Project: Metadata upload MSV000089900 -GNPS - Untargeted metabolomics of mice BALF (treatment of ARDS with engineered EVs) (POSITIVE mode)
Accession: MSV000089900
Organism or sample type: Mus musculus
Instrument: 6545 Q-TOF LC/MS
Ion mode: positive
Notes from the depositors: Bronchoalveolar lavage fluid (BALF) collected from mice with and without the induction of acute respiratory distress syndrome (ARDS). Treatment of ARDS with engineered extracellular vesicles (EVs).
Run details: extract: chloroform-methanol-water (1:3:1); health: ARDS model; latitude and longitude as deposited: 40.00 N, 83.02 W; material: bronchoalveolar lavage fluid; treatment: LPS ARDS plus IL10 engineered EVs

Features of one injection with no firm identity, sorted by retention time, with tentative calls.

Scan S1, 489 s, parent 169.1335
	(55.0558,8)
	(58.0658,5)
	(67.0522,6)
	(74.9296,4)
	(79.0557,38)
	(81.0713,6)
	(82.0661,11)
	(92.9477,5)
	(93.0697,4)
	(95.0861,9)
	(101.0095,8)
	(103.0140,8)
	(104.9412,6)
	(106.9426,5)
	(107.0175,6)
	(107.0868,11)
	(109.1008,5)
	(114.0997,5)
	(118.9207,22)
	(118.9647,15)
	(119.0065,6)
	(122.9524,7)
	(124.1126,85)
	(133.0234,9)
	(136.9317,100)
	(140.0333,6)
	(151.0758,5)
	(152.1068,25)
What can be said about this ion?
C9H17N2O+; most likely C9H16N2O as [M+H]+. No structure assigned.

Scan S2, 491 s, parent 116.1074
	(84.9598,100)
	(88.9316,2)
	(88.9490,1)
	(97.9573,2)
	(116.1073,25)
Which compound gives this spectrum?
Composition C6H14NO+; not identified further. Some main peaks are unassigned, so the spectrum may be mixed.

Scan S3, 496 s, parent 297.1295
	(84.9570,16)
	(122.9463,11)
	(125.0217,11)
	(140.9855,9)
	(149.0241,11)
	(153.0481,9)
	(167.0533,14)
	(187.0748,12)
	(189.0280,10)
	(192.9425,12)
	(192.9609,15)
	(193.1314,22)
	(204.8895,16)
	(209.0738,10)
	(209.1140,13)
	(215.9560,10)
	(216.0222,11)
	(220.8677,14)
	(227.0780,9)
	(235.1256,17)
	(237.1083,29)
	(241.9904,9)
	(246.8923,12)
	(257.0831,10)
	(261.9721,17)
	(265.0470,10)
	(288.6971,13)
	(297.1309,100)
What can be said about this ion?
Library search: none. No confident formula. Losses from the precursor: C2H4O2 to 237.1083.

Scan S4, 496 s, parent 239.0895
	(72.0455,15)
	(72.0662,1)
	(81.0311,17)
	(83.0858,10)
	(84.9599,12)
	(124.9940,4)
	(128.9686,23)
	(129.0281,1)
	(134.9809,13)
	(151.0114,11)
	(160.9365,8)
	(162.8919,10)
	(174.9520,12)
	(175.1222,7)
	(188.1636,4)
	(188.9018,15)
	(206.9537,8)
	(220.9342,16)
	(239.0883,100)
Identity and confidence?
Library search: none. No confident formula.

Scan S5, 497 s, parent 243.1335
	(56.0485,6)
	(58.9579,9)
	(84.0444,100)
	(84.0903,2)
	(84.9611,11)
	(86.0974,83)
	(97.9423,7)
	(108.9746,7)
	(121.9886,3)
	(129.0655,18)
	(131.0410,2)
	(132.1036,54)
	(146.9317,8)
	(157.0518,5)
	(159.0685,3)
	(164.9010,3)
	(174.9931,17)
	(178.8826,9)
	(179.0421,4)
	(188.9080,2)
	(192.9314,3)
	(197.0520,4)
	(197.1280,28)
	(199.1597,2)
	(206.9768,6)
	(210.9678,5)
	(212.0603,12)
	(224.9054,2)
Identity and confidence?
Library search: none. No confident formula. Losses from the precursor: CH2O2 to 197.1280.

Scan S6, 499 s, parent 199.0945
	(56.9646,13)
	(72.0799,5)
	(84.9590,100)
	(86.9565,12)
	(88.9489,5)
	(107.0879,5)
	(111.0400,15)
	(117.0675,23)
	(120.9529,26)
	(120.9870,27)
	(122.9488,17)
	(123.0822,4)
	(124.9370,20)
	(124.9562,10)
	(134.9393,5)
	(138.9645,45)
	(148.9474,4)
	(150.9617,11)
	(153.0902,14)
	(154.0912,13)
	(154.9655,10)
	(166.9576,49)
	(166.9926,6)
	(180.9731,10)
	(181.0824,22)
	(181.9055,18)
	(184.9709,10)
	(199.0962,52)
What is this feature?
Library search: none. No confident formula. Losses from the precursor: H2O to 181.0824.

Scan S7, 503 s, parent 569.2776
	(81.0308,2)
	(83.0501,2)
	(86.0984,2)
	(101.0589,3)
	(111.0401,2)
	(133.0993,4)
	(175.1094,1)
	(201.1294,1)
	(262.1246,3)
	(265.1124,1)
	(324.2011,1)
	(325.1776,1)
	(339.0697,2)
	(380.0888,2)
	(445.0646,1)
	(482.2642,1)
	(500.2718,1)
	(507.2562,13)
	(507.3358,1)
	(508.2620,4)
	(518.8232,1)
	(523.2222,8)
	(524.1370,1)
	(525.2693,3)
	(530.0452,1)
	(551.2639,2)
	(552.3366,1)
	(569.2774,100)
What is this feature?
Ion formula probably C33H37N4O5+.

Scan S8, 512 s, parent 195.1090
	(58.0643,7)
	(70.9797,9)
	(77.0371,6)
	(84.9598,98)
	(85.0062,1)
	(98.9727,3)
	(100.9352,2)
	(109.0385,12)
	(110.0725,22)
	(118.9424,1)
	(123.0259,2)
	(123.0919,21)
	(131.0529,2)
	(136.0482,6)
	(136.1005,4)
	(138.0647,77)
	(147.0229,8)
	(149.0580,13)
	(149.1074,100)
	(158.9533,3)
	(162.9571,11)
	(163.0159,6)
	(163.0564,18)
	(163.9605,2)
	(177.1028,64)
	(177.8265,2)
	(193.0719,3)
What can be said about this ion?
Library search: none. No confident formula.

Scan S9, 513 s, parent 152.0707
	(68.0520,7)
	(70.0702,1)
	(74.0046,2)
	(79.0509,8)
	(84.0074,1)
	(87.9418,2)
	(87.9534,2)
	(91.9795,7)
	(93.0127,4)
	(94.0262,5)
	(96.0421,5)
	(103.0067,2)
	(106.0655,21) C7H8N+ loss of CH2O2
	(106.9510,2)
	(107.0504,7)
	(107.0844,4)
	(109.0494,2)
	(110.0576,2)
	(110.0936,5)
	(117.9267,9)
	(120.0068,3)
	(122.9701,9)
	(124.1105,7)
	(132.0325,5)
	(133.0547,2)
	(134.0230,7)
	(134.0596,100) C8H8NO+ loss of H2O
	(152.0708,35) C8H10NO2+ precursor
Annotation?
Ion formula probably C8H10NO2+. This spectrum alone may not be enough to confirm it. (p = 0.84)

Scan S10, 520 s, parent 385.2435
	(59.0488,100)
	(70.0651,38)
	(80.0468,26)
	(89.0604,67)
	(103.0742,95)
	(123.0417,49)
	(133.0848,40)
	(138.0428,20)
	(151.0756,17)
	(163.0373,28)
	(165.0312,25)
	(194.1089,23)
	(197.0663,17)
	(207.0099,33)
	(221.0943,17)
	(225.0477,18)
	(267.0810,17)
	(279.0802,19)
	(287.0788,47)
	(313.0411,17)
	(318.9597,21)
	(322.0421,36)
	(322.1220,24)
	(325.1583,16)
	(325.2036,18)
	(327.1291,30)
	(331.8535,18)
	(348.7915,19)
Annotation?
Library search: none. No confident formula.

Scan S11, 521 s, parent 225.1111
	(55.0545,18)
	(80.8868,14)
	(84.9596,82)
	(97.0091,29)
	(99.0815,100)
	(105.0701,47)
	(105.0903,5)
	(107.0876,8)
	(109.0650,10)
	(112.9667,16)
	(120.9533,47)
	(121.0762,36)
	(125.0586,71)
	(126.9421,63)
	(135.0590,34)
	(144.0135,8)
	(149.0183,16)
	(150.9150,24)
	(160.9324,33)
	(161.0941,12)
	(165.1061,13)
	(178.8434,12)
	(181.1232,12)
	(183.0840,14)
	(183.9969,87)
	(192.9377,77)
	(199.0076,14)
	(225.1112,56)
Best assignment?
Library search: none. No confident formula. Losses from the precursor: CH2O2 + H2O to 161.0941.

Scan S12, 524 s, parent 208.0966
	(81.0310,3)
	(93.0661,2)
	(108.0797,5)
	(120.0786,4)
	(122.0749,1)
	(124.0361,10)
	(144.9743,1)
	(162.0921,23) C10H12NO+ loss of CH2O2
	(166.0855,5) C9H12NO2+ loss of C2H2O
	(172.9657,3)
	(190.0857,5) C11H12NO2+ loss of H2O
	(208.0970,100) C11H14NO3+ precursor
Which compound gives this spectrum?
[M+H]+ of C11H13NO3, probably N-acetylphenylalanine, CC(=O)NC(Cc1ccccc1)C(=O)O. (p = 0.84).
Ranked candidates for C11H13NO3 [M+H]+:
N-acetylphenylalanine, CC(=O)NC(Cc1ccccc1)C(=O)O 84%
not listed 16%

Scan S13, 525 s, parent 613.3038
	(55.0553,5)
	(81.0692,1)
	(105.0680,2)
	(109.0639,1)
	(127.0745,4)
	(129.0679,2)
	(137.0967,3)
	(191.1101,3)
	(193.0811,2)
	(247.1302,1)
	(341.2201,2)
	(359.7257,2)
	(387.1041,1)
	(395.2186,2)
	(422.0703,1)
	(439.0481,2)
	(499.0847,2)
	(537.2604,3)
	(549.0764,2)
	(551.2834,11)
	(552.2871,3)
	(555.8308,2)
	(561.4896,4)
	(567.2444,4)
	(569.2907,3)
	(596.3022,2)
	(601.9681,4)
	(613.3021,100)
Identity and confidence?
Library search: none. No confident formula.

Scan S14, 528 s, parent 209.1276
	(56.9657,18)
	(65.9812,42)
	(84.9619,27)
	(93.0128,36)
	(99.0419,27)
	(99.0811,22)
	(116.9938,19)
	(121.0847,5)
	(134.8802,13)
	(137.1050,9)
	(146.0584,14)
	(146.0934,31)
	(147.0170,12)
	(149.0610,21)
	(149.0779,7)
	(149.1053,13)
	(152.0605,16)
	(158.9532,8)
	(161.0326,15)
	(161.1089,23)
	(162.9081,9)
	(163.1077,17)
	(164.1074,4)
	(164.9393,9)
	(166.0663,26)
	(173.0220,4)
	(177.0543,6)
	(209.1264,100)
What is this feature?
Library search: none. No confident formula. Losses from the precursor: C2H4O2 to 149.1053.

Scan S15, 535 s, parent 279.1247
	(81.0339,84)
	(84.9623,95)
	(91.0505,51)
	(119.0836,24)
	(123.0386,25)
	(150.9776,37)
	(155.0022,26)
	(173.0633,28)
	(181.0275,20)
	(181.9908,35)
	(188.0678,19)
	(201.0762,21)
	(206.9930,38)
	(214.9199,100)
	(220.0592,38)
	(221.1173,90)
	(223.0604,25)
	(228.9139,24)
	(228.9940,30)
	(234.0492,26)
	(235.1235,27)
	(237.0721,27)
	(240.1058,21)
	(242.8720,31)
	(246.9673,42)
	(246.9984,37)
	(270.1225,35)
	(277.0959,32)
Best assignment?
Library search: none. No confident formula. Losses from the precursor: C4H8 to 223.0604, C6H6 to 201.0762.
